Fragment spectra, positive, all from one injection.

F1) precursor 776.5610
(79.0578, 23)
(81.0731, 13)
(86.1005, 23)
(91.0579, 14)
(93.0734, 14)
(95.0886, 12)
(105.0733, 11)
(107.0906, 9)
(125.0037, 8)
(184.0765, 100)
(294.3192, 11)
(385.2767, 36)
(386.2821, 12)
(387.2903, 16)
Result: Tentatively the lipid PE O-40:7 (C45H78NO7P, [M+H]+). A better scan would help confirm this. Elutes at 8.0 min.
Peaks: m/z 294.3192 C20H40N+ | m/z 387.2903 C25H39O3+

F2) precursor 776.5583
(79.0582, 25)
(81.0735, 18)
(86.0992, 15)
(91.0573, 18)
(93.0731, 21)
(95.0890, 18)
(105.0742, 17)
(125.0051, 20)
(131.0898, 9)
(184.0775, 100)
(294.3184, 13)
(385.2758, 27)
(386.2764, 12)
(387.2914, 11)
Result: Ion formula probably C45H79NO7P+. A better scan would help confirm this. Elutes at 8.0 min.
Peaks: m/z 294.3184 C20H40N+ | m/z 387.2914 C25H39O3+

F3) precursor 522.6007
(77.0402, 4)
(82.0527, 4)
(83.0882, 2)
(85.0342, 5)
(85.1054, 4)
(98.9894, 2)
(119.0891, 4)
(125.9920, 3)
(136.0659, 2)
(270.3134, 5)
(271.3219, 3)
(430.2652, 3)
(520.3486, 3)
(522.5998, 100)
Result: Ion formula probably C36H76N+. A better scan would help confirm this. Elutes at 8.4 min.

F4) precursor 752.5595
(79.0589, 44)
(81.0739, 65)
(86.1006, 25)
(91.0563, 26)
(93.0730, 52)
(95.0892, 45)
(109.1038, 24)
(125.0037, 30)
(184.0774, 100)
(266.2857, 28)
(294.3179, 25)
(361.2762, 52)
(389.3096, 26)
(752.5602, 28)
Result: The ion is C43H79NO7P+. Elutes at 7.6 min.

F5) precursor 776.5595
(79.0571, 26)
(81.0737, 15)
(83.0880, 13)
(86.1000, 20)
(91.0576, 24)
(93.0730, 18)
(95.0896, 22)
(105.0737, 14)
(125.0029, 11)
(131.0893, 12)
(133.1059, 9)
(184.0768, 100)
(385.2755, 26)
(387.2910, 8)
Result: The ion is C45H79NO7P+. A better scan would help confirm this. Some main peaks are unassigned, so the spectrum may be mixed. Elutes at 8.1 min.

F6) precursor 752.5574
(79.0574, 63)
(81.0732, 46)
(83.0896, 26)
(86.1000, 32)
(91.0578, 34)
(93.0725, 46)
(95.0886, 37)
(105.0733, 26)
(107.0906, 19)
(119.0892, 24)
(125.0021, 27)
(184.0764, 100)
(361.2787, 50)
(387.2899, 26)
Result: The ion is C43H79NO7P+. Some main peaks are unassigned, so the spectrum may be mixed. Elutes at 7.5 min.

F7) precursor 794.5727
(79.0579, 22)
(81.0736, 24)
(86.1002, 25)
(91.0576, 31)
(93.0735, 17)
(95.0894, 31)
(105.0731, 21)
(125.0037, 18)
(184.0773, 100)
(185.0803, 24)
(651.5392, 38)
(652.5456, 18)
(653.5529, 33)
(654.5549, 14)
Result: The ion is C45H81NO8P+. Elutes at 8.0 min.

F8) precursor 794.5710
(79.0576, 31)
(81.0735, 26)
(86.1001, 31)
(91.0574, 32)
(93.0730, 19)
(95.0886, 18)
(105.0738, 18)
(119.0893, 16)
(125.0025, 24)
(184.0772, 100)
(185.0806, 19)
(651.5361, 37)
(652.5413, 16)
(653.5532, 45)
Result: The ion is C45H81NO8P+. Elutes at 8.3 min.

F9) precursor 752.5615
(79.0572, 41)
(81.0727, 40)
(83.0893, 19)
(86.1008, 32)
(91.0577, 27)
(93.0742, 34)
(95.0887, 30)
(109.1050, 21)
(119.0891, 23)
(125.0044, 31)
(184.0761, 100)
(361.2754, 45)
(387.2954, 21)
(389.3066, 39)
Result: The ion is C43H79NO7P+. Some main peaks are unassigned, so the spectrum may be mixed. Elutes at 7.5 min.

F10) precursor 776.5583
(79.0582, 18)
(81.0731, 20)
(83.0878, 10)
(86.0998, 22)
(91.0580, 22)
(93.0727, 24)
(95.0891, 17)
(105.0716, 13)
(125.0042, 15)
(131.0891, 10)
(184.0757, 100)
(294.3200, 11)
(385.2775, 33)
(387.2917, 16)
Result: The ion is C45H79NO7P+. A better scan would help confirm this. Elutes at 8.0 min.
Peaks: m/z 105.0716 C8H9+ | m/z 387.2917 C25H39O3+

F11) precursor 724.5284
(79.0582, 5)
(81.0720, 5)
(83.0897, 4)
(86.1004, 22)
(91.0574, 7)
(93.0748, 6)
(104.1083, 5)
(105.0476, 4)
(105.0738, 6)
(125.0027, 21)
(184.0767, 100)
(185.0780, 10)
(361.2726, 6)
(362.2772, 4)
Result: Ion formula probably C41H75NO7P+. Elutes at 7.4 min.
Peaks: m/z 104.1083 C5H14NO+ | m/z 361.2726 C23H37O3+

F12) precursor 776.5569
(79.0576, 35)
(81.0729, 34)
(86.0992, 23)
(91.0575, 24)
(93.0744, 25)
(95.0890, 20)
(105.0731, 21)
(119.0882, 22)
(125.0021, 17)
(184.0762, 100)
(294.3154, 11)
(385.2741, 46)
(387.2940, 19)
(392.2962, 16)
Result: The ion is C45H79NO7P+. Likely class: Glycerophospholipids. A better scan would help confirm this. Elutes at 8.5 min.
Peaks: m/z 294.3154 C20H40N+

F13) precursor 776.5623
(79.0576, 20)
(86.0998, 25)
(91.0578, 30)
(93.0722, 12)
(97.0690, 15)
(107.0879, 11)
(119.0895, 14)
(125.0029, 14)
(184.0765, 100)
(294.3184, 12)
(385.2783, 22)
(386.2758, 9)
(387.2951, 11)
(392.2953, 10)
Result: Ion formula probably C45H79NO7P+. Elutes at 8.0 min.
Peaks: m/z 294.3184 C20H40N+

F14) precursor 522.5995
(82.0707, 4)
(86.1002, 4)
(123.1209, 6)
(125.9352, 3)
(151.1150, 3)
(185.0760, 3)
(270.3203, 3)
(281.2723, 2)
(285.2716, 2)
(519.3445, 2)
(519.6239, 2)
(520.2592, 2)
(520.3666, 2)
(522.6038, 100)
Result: Ion formula probably C36H76N+. A better scan would help confirm this. Elutes at 8.4 min.

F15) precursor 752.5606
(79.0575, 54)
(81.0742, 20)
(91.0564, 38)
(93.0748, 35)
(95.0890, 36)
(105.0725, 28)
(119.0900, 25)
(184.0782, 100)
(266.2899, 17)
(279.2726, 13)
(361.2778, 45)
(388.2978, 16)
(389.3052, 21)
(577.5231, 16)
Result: The ion is C43H79NO7P+. Some main peaks are unassigned, so the spectrum may be mixed. Elutes at 8.3 min.

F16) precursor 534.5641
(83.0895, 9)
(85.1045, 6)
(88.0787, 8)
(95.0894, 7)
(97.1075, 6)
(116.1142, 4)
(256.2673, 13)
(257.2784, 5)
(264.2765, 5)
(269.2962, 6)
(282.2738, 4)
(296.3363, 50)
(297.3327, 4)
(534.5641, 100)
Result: Ion formula probably C36H72NO+. A better scan would help confirm this. Elutes at 7.4 min.

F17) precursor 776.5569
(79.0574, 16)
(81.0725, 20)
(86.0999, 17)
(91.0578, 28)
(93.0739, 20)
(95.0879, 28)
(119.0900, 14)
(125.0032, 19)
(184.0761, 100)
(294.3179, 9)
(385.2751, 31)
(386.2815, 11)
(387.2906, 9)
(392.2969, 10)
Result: Ion formula probably C45H79NO7P+. Elutes at 8.5 min.
Peaks: m/z 294.3179 C20H40N+ | m/z 387.2906 C25H39O3+

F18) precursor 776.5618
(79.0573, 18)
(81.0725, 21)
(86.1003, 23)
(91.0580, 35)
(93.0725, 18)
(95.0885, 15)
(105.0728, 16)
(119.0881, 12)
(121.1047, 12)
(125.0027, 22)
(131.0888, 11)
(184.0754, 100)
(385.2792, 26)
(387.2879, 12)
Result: The ion is C45H79NO7P+. A better scan would help confirm this. Some main peaks are unassigned, so the spectrum may be mixed. Elutes at 8.1 min.

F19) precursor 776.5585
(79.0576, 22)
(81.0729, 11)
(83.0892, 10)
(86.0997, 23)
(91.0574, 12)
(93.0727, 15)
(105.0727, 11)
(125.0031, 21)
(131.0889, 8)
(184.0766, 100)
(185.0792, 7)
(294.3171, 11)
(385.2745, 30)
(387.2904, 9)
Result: Ion formula probably C45H79NO7P+. A better scan would help confirm this. Elutes at 7.5 min.
Peaks: m/z 294.3171 C20H40N+ | m/z 387.2904 C25H39O3+

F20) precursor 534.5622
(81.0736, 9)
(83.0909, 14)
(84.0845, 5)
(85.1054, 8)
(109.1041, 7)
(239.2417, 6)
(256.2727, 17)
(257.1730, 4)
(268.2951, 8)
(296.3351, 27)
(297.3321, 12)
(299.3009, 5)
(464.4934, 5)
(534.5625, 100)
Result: Ion formula probably C36H72NO+. A better scan would help confirm this. Elutes at 7.4 min.

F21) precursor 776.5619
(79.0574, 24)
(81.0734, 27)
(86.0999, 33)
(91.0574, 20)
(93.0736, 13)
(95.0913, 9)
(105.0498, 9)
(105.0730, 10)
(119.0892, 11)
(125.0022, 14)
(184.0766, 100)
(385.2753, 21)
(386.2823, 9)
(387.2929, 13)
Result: Ion formula probably C45H79NO7P+. Elutes at 8.1 min.

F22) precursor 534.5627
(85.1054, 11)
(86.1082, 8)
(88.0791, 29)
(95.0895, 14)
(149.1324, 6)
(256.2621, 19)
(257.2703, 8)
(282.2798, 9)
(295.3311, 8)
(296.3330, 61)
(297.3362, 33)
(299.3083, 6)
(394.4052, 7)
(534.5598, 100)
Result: C36H72NO+; most likely C36H71NO as [M+H]+. No structure assigned. A better scan would help confirm this. Elutes at 7.5 min.
Chance of each structure for C36H71NO [M+H]+: CCCCCCCCC=CCCCCCCCCCCNC(=O)CCCCCCCCCCCCCCC (in silico): 0.13 | not listed: 0.87
Peaks: m/z 149.1324 C11H17+ | m/z 256.2621 C16H34NO+ | m/z 282.2798 C18H36NO+ | m/z 296.3330 C20H42N+ | m/z 394.4052 C26H52NO+ loss of C10H20 | m/z 534.5598 C36H72NO+ (precursor)

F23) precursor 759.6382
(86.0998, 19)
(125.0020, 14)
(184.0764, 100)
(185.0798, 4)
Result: Likely the lipid SM 38:1;O2 (C43H87N2O6P, [M+H]+). A better scan would help confirm this. Elutes at 7.7 min.

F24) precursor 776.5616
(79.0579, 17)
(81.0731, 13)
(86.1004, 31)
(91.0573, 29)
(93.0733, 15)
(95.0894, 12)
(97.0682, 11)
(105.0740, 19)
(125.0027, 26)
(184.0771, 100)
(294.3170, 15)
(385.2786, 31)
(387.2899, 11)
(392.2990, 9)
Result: Ion formula probably C45H79NO7P+. Likely class: Glycerophospholipids. Elutes at 8.1 min.
Peaks: m/z 294.3170 C20H40N+ | m/z 387.2899 C25H39O3+

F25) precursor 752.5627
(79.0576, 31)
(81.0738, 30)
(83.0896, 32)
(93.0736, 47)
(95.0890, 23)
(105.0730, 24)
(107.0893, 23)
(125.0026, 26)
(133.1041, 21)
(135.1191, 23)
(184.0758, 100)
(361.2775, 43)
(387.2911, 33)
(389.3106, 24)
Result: Ion formula probably C43H79NO7P+. Elutes at 8.3 min.

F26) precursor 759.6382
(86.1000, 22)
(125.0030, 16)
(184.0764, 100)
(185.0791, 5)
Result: Likely the lipid SM 38:1;O2 (C43H87N2O6P, [M+H]+). A better scan would help confirm this. Elutes at 7.7 min.

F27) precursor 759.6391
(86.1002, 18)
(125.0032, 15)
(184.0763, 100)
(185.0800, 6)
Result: Likely the lipid SM 38:1;O2 (C43H87N2O6P, [M+H]+). A better scan would help confirm this. Elutes at 8.6 min.

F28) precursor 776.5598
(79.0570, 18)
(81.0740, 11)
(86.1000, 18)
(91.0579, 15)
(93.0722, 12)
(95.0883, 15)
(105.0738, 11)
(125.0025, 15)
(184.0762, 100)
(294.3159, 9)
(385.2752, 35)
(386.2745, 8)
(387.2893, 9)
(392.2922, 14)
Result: The ion is C45H79NO7P+. A better scan would help confirm this. Elutes at 7.9 min.
Peaks: m/z 294.3159 C20H40N+ | m/z 387.2893 C25H39O3+

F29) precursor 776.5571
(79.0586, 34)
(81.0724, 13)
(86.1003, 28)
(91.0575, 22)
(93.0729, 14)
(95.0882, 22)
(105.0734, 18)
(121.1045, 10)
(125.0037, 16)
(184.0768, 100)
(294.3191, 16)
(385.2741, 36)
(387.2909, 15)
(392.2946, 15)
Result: Ion formula probably C45H79NO7P+. Elutes at 8.1 min.
Peaks: m/z 294.3191 C20H40N+ | m/z 387.2909 C25H39O3+

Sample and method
Organism: Mus musculus
Acquired on: maXis
Material: heart tissue
Health: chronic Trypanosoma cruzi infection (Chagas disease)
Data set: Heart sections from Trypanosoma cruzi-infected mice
Tags: Trypanosoma cruzi, Chagas disease, heart sections, cell culture, parasite, acute
